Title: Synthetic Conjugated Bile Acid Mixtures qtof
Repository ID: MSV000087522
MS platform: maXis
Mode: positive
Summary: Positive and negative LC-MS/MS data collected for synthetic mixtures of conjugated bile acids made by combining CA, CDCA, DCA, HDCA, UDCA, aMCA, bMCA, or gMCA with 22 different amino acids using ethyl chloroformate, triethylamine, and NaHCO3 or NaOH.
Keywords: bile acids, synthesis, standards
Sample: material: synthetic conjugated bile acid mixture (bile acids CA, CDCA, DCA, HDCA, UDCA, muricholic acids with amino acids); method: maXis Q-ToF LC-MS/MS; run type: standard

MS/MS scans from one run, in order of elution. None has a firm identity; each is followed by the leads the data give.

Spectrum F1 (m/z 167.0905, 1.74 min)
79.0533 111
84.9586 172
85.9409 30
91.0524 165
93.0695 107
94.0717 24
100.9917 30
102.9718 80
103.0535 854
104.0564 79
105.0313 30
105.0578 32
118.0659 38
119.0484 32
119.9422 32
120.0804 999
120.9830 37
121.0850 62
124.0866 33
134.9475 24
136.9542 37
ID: Best ion formula, uncertain: C9H12NO2+. The selected precursor is its M+1 isotope peak. Confidence 0.53.

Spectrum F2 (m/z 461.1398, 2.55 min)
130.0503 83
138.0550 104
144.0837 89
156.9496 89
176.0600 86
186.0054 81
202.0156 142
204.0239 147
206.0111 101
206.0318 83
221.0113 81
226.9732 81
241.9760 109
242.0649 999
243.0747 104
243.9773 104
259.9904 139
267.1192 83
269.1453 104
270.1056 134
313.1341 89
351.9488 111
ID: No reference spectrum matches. Formula candidates: C22H25N2O7S+ (score 0.09, explains 91%).

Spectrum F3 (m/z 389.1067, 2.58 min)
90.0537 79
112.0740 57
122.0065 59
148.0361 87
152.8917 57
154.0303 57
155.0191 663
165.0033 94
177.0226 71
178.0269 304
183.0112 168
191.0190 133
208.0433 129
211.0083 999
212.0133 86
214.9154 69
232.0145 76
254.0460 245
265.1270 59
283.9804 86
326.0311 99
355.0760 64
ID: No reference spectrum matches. No formula scored well. By mass alone: 90.0537 C3H8NO2+.

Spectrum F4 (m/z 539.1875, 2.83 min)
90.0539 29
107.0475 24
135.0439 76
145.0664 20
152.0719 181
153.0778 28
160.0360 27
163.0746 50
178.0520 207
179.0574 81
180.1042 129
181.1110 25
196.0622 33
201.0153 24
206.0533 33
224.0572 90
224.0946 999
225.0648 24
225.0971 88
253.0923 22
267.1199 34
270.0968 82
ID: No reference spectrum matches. Formula candidates: C24H31N2O12+ (score 0.09, explains 100%).

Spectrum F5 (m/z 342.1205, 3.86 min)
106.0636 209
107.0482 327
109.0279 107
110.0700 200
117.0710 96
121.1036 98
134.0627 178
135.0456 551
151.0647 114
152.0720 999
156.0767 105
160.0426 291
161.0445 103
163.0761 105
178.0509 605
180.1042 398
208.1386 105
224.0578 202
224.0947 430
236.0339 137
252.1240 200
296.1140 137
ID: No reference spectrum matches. No formula scored well. Losses from the precursor: CH2O2 to 296.1140. By mass alone: 121.1036 C9H13+.

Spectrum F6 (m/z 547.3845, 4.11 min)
86.0929 55
104.9885 62
114.1014 59 C5H12N3+
175.1193 196 C6H15N4O2+
214.1802 66 C12H24NO2+
220.9731 55
232.0541 95
295.2233 64 C13H31N2O5+
318.9295 59
319.2541 68 C18H31N4O+
320.2444 49 C16H34NO5+
352.0502 49
374.7899 57
439.2872 53 C28H39O4+ loss of C2H12N4O
494.3322 88
496.7798 90
529.3817 82 C30H49N4O4+ loss of H2O
530.3463 55
530.3948 59
543.3005 64
545.3721 146
547.3870 999 precursor
ID: Ion C30H51N4O5+, likely [M+H]+ of C30H50N4O5; structure open. This scan alone may not settle the call. Confidence 0.76.
Candidates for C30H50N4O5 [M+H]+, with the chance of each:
- 0.20 7-oxoaspartylolithocholic acid, CC(CCC(=O)NC(CCCNC(=N)N)C(=O)O)C1CCC2C3C(=O)CC4CC(O)CCC4(C)C3CCC12C
- 0.03 CC(CCC(=O)NC(CCCNC(=N)N)C(=O)O)C1CCC2C3CC(=O)C4CC(O)CCC4(C)C3CCC12C (in silico)
- 0.77 not listed

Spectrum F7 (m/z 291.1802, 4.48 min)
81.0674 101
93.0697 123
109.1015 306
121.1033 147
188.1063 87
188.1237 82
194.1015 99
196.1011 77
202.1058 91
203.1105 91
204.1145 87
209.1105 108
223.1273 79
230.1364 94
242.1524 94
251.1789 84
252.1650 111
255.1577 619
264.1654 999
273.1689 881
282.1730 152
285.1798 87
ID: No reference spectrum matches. No formula scored well. Losses from the precursor: H2O to 273.1689, 2 H2O to 255.1577. By mass alone: 121.1033 C9H13+.

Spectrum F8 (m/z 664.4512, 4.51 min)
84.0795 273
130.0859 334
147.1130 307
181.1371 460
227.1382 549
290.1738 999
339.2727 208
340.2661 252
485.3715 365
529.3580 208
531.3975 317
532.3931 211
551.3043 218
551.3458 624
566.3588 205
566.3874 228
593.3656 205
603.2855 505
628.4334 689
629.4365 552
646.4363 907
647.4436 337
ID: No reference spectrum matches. No formula scored well. Losses from the precursor: 2 H2O to 628.4334. By mass alone: 84.0795 C5H10N+.

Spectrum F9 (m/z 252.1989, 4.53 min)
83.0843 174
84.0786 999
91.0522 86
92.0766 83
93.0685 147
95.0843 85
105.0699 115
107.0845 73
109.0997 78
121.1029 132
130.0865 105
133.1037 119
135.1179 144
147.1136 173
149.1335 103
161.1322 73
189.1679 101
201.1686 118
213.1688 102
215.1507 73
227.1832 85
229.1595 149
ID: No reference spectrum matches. No formula scored well. By mass alone: 121.1029 C9H13+.

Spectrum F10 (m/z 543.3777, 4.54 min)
84.0784 8
130.0888 13 C6H12NO2+
147.1180 8 C11H15+
422.3376 7
482.3617 34 C29H49NNaO3+ loss of CH3NO2
483.3662 12
485.3771 42
486.3755 10
498.3565 176 C29H49NNaO4+ loss of CH3NO
499.3603 51
500.3714 11 C29H51NNaO4+ loss of HNCO
503.3841 11
504.3866 6
521.3944 13
522.4014 7
523.3240 5
525.3707 14 C30H50N2NaO4+ loss of H2O
526.3495 40 C30H49NNaO5+ loss of NH3
527.3630 16
528.3633 6
541.3365 7
543.3771 999 precursor
ID: [M+Na]+ of C30H52N2O5; probably Lys-CDCA, CC(CCC(=O)NC(CCCCN)C(=O)O)C1CCC2C3C(O)CC4CC(O)CCC4(C)C3CCC12C or a near isomer. Likely class: Steroids and steroid derivatives. Confidence 0.80.
Candidates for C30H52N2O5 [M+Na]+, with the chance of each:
- 0.21 CC(CCC(=O)NCCCCC(N)C(=O)O)C1CCC2C3CCC4CC(O)CCC4(C)C3CC(O)C12C
- 0.17 Lys-CDCA, CC(CCC(=O)NC(CCCCN)C(=O)O)C1CCC2C3C(O)CC4CC(O)CCC4(C)C3CCC12C
- 0.11 Lys-DCA, CC(CCC(=O)NC(CCCCN)C(=O)O)C1CCC2C3CCC4CC(O)CCC4(C)C3CC(O)C12C
- 0.51 not listed

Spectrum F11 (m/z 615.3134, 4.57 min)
122.0282 107 C3H8NO2S+
151.9843 128
195.0288 94
229.1572 214 C11H21N2O3+
230.1653 88
241.0351 999
243.0296 106
321.2611 382
337.2548 146
338.2615 95
339.2728 620
340.2742 227
458.2818 266 C24H44NO3S2+ loss of C6H7NO4
460.2850 100
579.2943 958 C30H47N2O5S2+ loss of 2 H2O
580.2924 351
581.3032 190
584.4428 290
597.3063 258 C30H49N2O6S2+ loss of H2O
598.3073 148
602.4523 336
615.3138 274 precursor
ID: Ion C30H51N2O7S2+, likely [M+H]+ of C30H50N2O7S2; structure open. Likely class: Steroids and steroid derivatives. Confidence 0.89.
Candidates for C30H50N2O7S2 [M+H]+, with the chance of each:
- 0.23 CC(CCC(=O)NC(CSSCC(N)C(=O)O)C(=O)O)C1CCC2C3CCC4CC(O)CCC4(C)C3CC(O)C12C (in silico)
- 0.77 not listed

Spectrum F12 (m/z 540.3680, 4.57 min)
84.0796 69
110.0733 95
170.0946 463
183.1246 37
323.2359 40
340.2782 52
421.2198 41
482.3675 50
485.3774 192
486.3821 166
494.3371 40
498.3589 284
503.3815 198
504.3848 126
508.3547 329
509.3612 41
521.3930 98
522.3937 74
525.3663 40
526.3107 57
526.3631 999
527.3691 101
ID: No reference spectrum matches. No formula scored well. Losses from the precursor: C2H2O to 498.3589. By mass alone: 84.0796 C5H10N+.

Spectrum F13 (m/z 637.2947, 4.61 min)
211.1530 21 C13H23S+
241.0370 20
263.0177 134
265.0106 35
322.2659 21
397.2737 90
440.3150 45
484.2984 58
485.3139 17
500.2651 35
501.2848 18
516.2892 36
518.2886 66
519.2825 34
549.4060 23
579.2853 33 C29H48NaO6S2+ loss of CH2N2O
581.4244 17
592.2732 36 C29H47NNaO6S2+ loss of CH3NO
619.2839 47 C30H48N2NaO6S2+ loss of H2O
620.2762 43 C30H47NNaO7S2+ loss of NH3
621.2713 25 C29H46N2NaO7S2+ loss of CH4
637.2947 999 precursor
ID: Ion C30H50N2NaO7S2+, likely [M+Na]+ of C30H50N2O7S2; structure open. Likely class: Steroids and steroid derivatives. This ion alone may not settle the call. Confidence 0.83.

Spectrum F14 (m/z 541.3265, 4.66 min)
135.0806 96
152.0643 98
156.0739 79
157.0834 98 C6H14NaO3+
160.0963 98 C7H14NO3+
170.0920 120
179.1082 104 C11H15O2+
252.1349 76
279.1258 93 C15H19O5+
381.1756 85
395.2718 106
407.2625 98
443.2021 87
448.3302 79
475.6755 87
498.3589 126
499.2753 82 C26H40N2NaO6+ loss of C3H6
524.2953 197 C29H43NNaO6+ loss of NH3
526.3555 150
527.3560 131
528.3730 112
541.3278 999 precursor
ID: Best ion formula, uncertain: C29H46N2NaO6+. This scan alone may not settle the call. Confidence 0.78.

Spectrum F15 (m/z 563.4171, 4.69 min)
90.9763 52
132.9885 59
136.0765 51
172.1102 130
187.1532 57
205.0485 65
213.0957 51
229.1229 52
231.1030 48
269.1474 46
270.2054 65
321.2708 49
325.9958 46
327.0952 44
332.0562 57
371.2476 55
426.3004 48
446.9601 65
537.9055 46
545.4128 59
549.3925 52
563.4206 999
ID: Best ion formula, uncertain: C31H55N4O5+. This scan alone may not settle the call.
